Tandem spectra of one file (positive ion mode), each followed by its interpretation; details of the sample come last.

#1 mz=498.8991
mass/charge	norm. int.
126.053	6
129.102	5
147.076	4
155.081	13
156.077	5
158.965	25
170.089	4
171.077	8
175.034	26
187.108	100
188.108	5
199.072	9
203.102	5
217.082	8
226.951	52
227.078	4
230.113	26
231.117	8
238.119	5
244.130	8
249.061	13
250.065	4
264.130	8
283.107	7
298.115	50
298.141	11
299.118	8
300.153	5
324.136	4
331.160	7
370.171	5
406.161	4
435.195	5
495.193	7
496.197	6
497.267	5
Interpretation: Reads as inorganic or metal-containing ion. This scan alone may not settle the call. (p = 0.62). tR 95 s.

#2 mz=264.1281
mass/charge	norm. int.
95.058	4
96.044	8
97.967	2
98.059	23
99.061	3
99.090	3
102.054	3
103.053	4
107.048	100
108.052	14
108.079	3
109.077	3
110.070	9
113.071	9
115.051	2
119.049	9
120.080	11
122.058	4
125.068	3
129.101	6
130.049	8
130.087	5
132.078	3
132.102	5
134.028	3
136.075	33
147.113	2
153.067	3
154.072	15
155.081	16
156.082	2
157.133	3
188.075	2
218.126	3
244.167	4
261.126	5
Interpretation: No annotation. tR 98 s.

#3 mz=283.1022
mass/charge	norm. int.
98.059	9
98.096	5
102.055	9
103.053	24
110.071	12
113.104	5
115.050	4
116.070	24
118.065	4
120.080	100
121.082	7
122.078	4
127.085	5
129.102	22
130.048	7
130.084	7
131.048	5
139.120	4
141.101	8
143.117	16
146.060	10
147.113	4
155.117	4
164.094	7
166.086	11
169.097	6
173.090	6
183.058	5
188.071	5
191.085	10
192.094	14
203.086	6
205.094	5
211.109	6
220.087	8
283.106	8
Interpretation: Likely cyclo(tyrosyl-prolyl), O=C1NC(Cc2ccc(O)cc2)C(=O)N2CCCC12 or a close isomer (C14H16N2O3, [M+Na]+). Class: Carboxylic acids and derivatives. Another ion of the same compound would help confirm this. (p = 0.76). tR 99 s.
Peak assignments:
  m/z 98.096 C6H12N+
  m/z 102.055 C4H8NO2+
  m/z 116.070 C5H10NO2+
  m/z 118.065 C8H8N+
  m/z 127.085 C6H11N2O+
  m/z 129.102 C6H13N2O+
  m/z 130.084 C6H12NO2+
  m/z 141.101 C7H13N2O+
  m/z 146.060 C9H8NO+
  m/z 166.086 C9H12NO2+
  m/z 188.071 C11H10NO2+
  m/z 283.106 precursor

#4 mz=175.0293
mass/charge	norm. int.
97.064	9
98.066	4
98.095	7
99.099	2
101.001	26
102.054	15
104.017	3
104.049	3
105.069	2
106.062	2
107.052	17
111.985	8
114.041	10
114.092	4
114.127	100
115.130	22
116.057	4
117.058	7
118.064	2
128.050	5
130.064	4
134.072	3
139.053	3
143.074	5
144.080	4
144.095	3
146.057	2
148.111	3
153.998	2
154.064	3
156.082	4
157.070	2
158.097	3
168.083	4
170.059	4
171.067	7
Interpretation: Fragments with one fitting formula: 102.054 C4H8NO2+. tR 99 s.

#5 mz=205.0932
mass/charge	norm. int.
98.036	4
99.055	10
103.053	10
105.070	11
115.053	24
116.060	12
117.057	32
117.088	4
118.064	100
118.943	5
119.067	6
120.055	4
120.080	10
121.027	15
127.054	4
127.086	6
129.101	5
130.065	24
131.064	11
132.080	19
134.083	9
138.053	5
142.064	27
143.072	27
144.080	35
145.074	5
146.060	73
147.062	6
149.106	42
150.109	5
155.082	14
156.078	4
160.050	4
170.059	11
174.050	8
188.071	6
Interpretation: Tentatively Tryptophan, NC(Cc1c[nH]c2ccccc12)C(=O)O (C11H12N2O2, [M+H]+). This scan alone may not settle the call. (p = 0.61). tR 100 s.
Peak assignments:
  m/z 99.055 C4H7N2O+
  m/z 103.053 C8H7+
  m/z 105.070 C8H9+
  m/z 115.053 C9H7+
  m/z 118.064 C8H8N+
  m/z 121.027 C7H5O2+
  m/z 127.054 C10H7+
  m/z 130.065 C9H8N+
  m/z 132.080 C9H10N+
  m/z 138.053 C7H8NO2+
  m/z 142.064 C10H8N+
  m/z 144.080 C10H10N+
  m/z 146.060 C9H8NO+
  m/z 149.106 C9H13N2+
  m/z 155.082 C7H11N2O2+
  m/z 170.059 C11H8NO+
  m/z 188.071 C11H10NO2+
Structure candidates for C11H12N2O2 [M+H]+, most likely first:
  Tryptophan, NC(Cc1c[nH]c2ccccc12)C(=O)O (0.61)
  something else (0.39)

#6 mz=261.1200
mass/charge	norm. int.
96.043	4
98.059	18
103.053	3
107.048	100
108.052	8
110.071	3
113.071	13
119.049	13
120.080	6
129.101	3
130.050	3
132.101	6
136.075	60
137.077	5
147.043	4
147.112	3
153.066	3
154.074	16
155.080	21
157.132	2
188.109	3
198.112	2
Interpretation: Likely cyclo(tyrosyl-prolyl), O=C1NC(Cc2ccc(O)cc2)C(=O)N2CCCC12 or a close isomer (C14H16N2O3, [M+H]+). (p = 0.86). tR 101 s.
Peak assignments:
  m/z 98.059 C5H8NO+
  m/z 107.048 C7H7O+
  m/z 113.071 C5H9N2O+
  m/z 119.049 C8H7O+
  m/z 136.075 C8H10NO+
  m/z 155.080 C7H11N2O2+
Structure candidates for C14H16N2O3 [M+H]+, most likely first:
  cyclo(tyrosyl-prolyl), O=C1NC(Cc2ccc(O)cc2)C(=O)N2CCCC12 (0.86)
  O=C1NC2CCCN(C2=O)C1Cc1ccc(O)cc1 (0.04)
  something else (0.10)

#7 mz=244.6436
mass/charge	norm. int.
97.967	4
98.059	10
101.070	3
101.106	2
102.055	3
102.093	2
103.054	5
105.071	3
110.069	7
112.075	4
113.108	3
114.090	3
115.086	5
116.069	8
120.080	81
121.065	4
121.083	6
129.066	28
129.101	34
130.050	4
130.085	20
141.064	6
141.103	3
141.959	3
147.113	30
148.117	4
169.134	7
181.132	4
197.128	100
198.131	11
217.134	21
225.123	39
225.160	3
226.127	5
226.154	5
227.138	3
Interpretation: No annotation. tR 108 s.

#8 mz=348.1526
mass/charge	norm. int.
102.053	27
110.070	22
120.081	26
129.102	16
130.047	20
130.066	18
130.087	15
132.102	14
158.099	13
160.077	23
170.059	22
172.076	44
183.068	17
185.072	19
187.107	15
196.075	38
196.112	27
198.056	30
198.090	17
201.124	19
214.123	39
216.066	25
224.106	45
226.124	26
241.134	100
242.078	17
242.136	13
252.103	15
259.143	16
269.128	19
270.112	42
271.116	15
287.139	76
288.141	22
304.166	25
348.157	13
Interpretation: Likely calcium adduct ion: CaC11H29N2O6Na+. (p = 0.59). tR 110 s.

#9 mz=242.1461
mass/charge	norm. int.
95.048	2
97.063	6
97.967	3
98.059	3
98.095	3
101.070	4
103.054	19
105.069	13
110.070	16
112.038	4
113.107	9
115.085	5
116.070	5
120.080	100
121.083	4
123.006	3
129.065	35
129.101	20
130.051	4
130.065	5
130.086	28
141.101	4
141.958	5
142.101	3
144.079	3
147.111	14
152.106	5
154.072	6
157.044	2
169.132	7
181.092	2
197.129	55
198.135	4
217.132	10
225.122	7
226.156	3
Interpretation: Tentative composition C11H20N3O3+. This scan alone may not settle the call. (p = 0.73). tR 114 s.
Peak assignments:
  m/z 97.063 C6H9O+
  m/z 101.070 C4H9N2O+
  m/z 103.054 C8H7+
  m/z 105.069 C8H9+
  m/z 110.070 C5H8N3+
  m/z 113.107 C6H13N2+
  m/z 115.085 C5H11N2O+
  m/z 116.070 C5H10NO2+
  m/z 129.065 C5H9N2O2+
  m/z 129.101 C6H13N2O+
  m/z 130.065 C9H8N+
  m/z 130.086 C6H12NO2+
  m/z 147.111 C6H15N2O2+
  m/z 152.106 C9H14NO+
  m/z 169.132 C9H17N2O+
  m/z 197.129 C10H17N2O2+
  m/z 225.122 C11H17N2O3+

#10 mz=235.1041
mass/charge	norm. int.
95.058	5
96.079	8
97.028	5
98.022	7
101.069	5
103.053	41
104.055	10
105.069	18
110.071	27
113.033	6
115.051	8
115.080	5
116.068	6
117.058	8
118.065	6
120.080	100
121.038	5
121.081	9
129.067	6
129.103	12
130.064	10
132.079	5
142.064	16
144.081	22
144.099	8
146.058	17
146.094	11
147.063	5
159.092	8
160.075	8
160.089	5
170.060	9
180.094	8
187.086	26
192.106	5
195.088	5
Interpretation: Ion C12H15N2O3+, likely [M+H]+ of C12H14N2O3; structure open. This scan alone may not settle the call. (p = 0.88). tR 117 s.
Peak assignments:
  m/z 96.079 C6H10N+
  m/z 97.028 C5H5O2+
  m/z 98.022 C4H4NO2+
  m/z 101.069 C4H9N2O+
  m/z 103.053 C8H7+
  m/z 105.069 C8H9+
  m/z 113.033 C4H5N2O2+
  m/z 115.051 C4H7N2O2+
  m/z 116.068 C5H10NO2+
  m/z 118.065 C8H8N+
  m/z 121.038 C6H5N2O+
  m/z 129.067 C10H9+
  m/z 130.064 C9H8N+
  m/z 132.079 C9H10N+
  m/z 142.064 C10H8N+
  m/z 144.081 C10H10N+
  m/z 146.058 C9H8NO+
  m/z 159.092 C10H11N2+
  m/z 160.075 C10H10NO+
  m/z 170.060 C11H8NO+
  m/z 187.086 C11H11N2O+
Structure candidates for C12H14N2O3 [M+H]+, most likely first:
  CYCLO(-PHE-SER), O=C1NC(Cc2ccccc2)C(=O)NC1CO (0.35)
  6-benzyl-3-hydroxy-3-methylpiperazine-2,5-dione, CC1(O)NC(=O)C(Cc2ccccc2)NC1=O (0.05)
  something else (0.60)

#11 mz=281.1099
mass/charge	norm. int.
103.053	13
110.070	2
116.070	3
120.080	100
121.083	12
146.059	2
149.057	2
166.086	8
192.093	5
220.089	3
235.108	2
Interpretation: Tentatively beta-aspartyl-phenylalanine, NC(CC(=O)NC(Cc1ccccc1)C(=O)O)C(=O)O (C13H16N2O5, [M+H]+). (p = 0.53). tR 118 s.
Peak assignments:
  m/z 103.053 C8H7+
  m/z 166.086 C9H12NO2+
Structure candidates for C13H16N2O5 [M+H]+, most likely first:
  beta-aspartyl-phenylalanine, NC(CC(=O)NC(Cc1ccccc1)C(=O)O)C(=O)O (0.53)
  Asp-Phe, NC(CC(=O)O)C(=O)NC(Cc1ccccc1)C(=O)O (0.06)
  something else (0.41)

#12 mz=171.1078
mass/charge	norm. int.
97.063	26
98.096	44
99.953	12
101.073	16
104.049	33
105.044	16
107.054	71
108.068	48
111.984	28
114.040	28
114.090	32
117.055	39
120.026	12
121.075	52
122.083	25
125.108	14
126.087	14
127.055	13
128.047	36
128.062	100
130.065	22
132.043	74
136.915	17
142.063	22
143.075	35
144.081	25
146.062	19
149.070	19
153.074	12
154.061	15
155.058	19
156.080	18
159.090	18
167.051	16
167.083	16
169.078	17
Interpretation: Losses from the precursor: CH3NO to 126.087. Fragments with one fitting formula: 98.096 C6H12N+. tR 120 s.

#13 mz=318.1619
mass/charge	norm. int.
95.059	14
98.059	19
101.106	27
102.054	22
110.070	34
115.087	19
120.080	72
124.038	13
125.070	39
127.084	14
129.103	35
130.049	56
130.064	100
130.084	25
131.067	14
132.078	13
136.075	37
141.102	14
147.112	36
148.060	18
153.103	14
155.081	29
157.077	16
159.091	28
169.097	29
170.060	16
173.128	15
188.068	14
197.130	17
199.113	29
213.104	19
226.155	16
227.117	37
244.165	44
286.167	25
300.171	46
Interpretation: Tentative composition C13H24N3O6+. (p = 0.52). tR 121 s.
Peak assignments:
  m/z 95.059 C5H7N2+
  m/z 98.059 C5H8NO+
  m/z 101.106 C5H13N2+
  m/z 102.054 C4H8NO2+
  m/z 110.070 C5H8N3+
  m/z 115.087 C5H11N2O+
  m/z 124.038 C6H6NO2+
  m/z 125.070 C6H9N2O+
  m/z 127.084 C6H11N2O+
  m/z 129.103 C6H13N2O+
  m/z 130.049 C5H8NO3+
  m/z 130.064 C9H8N+
  m/z 130.084 C6H12NO2+
  m/z 136.075 C8H10NO+
  m/z 141.102 C7H13N2O+
  m/z 147.112 C6H15N2O2+
  m/z 148.060 C5H10NO4+
  m/z 153.103 C8H13N2O+
  m/z 155.081 C7H11N2O2+
  m/z 159.091 C10H11N2+
  m/z 169.097 C8H13N2O2+
  m/z 170.060 C11H8NO+
  m/z 173.128 C8H17N2O2+
  m/z 188.068 C11H10NO2+
  m/z 226.155 C11H20N3O2+
  m/z 244.165 C11H22N3O3+

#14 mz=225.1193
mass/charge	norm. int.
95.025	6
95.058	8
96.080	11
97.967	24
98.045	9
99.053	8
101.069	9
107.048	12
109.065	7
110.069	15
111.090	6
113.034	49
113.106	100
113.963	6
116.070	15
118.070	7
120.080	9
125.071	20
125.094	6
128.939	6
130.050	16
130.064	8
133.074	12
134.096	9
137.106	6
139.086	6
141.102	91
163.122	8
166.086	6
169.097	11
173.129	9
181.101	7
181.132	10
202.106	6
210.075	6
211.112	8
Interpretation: Tentative composition C11H17N2O3+. This scan alone may not settle the call. (p = 0.68). tR 122 s.
Peak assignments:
  m/z 95.025 C4H3N2O+
  m/z 95.058 C5H7N2+
  m/z 96.080 C6H10N+
  m/z 99.053 C4H7N2O+
  m/z 101.069 C4H9N2O+
  m/z 107.048 C7H7O+
  m/z 109.065 C7H9O+
  m/z 111.090 C6H11N2+
  m/z 113.034 C4H5N2O2+
  m/z 113.106 C6H13N2+
  m/z 116.070 C5H10NO2+
  m/z 125.071 C6H9N2O+
  m/z 125.094 C8H13O+
  m/z 130.050 C5H8NO3+
  m/z 130.064 C9H8N+
  m/z 133.074 C8H9N2+
  m/z 134.096 C9H12N+
  m/z 137.106 C8H13N2+
  m/z 139.086 C7H11N2O+
  m/z 141.102 C7H13N2O+
  m/z 163.122 C10H15N2+
  m/z 166.086 C9H12NO2+
  m/z 169.097 C8H13N2O2+
  m/z 181.132 C10H17N2O+

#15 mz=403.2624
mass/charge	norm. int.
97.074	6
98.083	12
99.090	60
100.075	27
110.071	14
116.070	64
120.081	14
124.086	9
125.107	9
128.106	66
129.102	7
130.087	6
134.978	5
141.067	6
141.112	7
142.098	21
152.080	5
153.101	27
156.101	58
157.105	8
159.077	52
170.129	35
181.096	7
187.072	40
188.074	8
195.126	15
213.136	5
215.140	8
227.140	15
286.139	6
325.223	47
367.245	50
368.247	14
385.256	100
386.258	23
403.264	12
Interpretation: Losses from the precursor: 2 H2O to 367.245. Fragments with one fitting formula: 125.107 C7H13N2+, 116.070 C5H10NO2+, 99.090 C5H11N2+. tR 124 s.

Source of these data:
Organism: Photorhabdus or Xenorhabdus
Instrument: impact
Preparation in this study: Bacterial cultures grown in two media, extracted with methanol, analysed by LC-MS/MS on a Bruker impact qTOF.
Material: bacterial culture extract
Extract: methanol
Method: Bruker impact qTOF LC-MS/MS
Title: PhotoXeno Thai screen
